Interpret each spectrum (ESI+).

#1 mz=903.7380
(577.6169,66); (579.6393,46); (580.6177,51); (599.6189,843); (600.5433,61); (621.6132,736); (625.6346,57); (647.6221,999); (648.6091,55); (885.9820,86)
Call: Ion formula C57H100NaO6+; adduct and structure open. A better scan would help confirm this. Observed at 27.7 min.

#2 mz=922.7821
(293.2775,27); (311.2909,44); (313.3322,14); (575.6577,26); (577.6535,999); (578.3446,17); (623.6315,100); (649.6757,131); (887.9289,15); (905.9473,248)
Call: Ion formula probably C59H104NO6+. Observed at 27.4 min.

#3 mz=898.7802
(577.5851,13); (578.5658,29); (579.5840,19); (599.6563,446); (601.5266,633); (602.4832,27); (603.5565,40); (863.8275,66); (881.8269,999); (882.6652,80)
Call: Ion formula C57H104NO6+; adduct and structure open. A better scan would help confirm this. Observed at 27.3 min.

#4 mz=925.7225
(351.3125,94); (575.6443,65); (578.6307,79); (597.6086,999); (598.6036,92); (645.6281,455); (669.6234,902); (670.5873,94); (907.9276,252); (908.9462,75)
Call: Ion formula C59H98NaO6+; adduct and structure open. A better scan would help confirm this. Observed at 27.0 min.

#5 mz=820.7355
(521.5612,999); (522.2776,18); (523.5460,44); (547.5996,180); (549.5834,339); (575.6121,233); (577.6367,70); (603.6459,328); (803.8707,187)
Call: Ion formula probably C51H98NO6+. A better scan would help confirm this. Observed at 27.2 min.

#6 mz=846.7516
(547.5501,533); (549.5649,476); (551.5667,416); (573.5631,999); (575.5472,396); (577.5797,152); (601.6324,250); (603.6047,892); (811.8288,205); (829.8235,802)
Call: Ion formula probably C53H100NO6+. Observed at 27.4 min.

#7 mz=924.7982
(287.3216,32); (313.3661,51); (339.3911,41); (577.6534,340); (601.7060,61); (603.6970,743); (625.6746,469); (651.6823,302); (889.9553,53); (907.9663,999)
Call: Ion formula probably C59H106NO6+. Observed at 27.6 min.

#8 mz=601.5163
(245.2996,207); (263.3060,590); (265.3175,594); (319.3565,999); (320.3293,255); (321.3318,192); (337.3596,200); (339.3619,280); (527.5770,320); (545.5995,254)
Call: Ion formula probably C39H69O4+. A better scan would help confirm this. Observed at 27.3 min.

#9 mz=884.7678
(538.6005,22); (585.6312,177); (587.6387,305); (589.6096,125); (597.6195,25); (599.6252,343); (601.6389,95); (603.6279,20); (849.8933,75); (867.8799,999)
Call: Ion formula probably C56H102NO6+. Much of the strong signal is not assigned to this ion. Observed at 27.1 min.

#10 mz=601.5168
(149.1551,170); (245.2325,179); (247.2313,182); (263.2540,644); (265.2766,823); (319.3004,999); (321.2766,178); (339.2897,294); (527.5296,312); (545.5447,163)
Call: Ion formula probably C39H69O4+. Observed at 27.1 min.

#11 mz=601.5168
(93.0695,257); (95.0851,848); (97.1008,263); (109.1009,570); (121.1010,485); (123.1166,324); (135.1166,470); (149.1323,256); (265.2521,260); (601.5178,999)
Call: Ion formula probably C39H69O4+. (p = 0.85). Observed at 27.1 min.
Peak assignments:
  93.0695 C7H9+
  95.0851 C7H11+
  97.1008 C7H13+
  109.1009 C8H13+
  121.1010 C9H13+
  123.1166 C9H15+
  135.1166 C10H15+
  149.1323 C11H17+
  265.2521 C18H33O+
  601.5178 precursor

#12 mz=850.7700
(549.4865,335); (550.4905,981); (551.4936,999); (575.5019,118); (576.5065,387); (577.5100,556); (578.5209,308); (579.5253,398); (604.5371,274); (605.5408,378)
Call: Ion formula probably C53H102NO6+. The selected precursor is its M+2 isotope peak. Observed at 27.7 min.

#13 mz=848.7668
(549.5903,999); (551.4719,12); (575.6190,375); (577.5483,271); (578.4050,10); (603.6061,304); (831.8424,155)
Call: Ion formula probably C53H102NO6+. A better scan would help confirm this. Observed at 27.7 min.

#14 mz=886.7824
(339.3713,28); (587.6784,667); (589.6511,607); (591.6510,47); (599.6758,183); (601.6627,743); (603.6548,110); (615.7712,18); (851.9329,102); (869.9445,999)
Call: Ion formula probably C56H104NO6+. Observed at 27.6 min.

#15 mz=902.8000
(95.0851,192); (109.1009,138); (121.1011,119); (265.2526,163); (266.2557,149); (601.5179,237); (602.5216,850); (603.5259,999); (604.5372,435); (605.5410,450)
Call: Fragments with one fitting formula: 121.1011 C9H13+, 109.1009 C8H13+, 95.0851 C7H11+. Observed at 27.7 min.

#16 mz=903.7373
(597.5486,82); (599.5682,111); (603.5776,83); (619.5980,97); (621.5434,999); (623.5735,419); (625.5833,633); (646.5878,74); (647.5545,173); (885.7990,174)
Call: Likely formula C57H100O6 ([M+Na]+, ion C57H100NaO6+). Class: Glycerolipids. A better scan would help confirm this. (p = 0.88). Observed at 27.5 min.
Peak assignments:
  619.5980 C39H80NaO3+
  647.5545 C39H76NaO5+

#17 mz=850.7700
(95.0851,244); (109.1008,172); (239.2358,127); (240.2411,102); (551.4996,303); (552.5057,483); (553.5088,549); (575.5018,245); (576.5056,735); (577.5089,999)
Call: Ion formula probably C53H102NO6+. The selected precursor is its M+2 isotope peak. Observed at 27.9 min.

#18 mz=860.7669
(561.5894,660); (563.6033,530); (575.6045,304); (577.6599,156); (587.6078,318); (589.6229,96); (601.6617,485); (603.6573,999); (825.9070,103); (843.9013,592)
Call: Ion formula probably C54H102NO6+. Observed at 27.7 min.

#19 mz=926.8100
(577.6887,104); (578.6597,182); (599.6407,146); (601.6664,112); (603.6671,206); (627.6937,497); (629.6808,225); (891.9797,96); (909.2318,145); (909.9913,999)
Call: Ion formula probably C59H108NO6+. A better scan would help confirm this. Observed at 27.9 min.

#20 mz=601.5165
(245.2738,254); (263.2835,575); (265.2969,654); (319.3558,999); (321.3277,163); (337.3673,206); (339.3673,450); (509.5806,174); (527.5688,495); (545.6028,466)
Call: Ion formula probably C39H69O4+. A better scan would help confirm this. Observed at 27.8 min.

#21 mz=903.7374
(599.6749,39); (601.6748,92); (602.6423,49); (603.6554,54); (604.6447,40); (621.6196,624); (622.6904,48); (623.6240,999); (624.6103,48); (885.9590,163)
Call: Ion formula C57H100NaO6+; adduct and structure open. A better scan would help confirm this. Observed at 27.3 min.

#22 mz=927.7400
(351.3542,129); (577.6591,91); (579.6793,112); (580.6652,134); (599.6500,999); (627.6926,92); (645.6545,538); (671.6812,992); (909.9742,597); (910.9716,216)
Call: Ion formula C59H100NaO6+; adduct and structure open. A better scan would help confirm this. Observed at 27.5 min.

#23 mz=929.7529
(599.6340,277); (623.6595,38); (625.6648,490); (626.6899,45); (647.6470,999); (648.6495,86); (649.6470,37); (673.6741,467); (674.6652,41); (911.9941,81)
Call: Likely formula C59H102O6 ([M+Na]+, ion C59H102NaO6+). Class: Glycerolipids. A better scan would help confirm this. (p = 0.90). Observed at 27.6 min.
Peak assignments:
  625.6648 C45H85+

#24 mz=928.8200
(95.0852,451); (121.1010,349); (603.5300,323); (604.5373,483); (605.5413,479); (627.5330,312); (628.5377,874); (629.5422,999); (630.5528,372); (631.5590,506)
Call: Ion formula C59H108NO6+; adduct and structure open. The selected precursor is its M+2 isotope peak. Observed at 27.9 min.

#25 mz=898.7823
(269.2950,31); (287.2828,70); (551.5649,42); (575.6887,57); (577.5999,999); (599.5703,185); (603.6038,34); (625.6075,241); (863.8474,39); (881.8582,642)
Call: Ion formula probably C57H104NO6+. Observed at 27.6 min.

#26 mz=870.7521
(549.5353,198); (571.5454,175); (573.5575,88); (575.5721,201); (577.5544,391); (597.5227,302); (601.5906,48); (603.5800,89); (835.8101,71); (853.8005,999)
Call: Ion formula probably C55H100NO6+. Observed at 27.1 min.

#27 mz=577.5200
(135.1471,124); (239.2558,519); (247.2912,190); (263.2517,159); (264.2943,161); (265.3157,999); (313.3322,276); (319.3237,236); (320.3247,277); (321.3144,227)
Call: Ion formula C37H69O4+; adduct and structure open. A better scan would help confirm this. Observed at 27.8 min.

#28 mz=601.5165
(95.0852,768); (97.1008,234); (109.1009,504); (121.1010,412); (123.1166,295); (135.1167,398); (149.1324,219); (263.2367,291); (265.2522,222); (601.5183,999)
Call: Ion formula probably C39H69O4+. (p = 0.85). Observed at 27.8 min.
Peak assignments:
  95.0852 C7H11+
  97.1008 C7H13+
  109.1009 C8H13+
  121.1010 C9H13+
  123.1166 C9H15+
  135.1167 C10H15+
  149.1324 C11H17+
  263.2367 C18H31O+
  265.2522 C18H33O+
  601.5183 precursor

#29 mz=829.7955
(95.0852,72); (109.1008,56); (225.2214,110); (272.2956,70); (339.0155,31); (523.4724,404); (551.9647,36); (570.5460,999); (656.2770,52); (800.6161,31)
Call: Fragments with one fitting formula: 109.1008 C8H13+, 95.0852 C7H11+. Observed at 27.6 min.

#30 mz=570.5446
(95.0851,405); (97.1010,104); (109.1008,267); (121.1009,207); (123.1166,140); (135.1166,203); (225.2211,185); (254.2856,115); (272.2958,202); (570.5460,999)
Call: Ion formula probably C35H72NO4+. A better scan would help confirm this. (p = 0.64). Observed at 27.7 min.
Peak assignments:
  95.0851 C7H11+
  97.1010 C7H13+
  109.1008 C8H13+
  121.1009 C9H13+
  123.1166 C9H15+
  135.1166 C10H15+
  225.2211 C15H29O+
  570.5460 precursor

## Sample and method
Organism or sample type: Homo sapiens
Acquired on: LTQ Velos ETD
Method: LC-MS/MS lipidomics, positive mode
Material: blood plasma
Project: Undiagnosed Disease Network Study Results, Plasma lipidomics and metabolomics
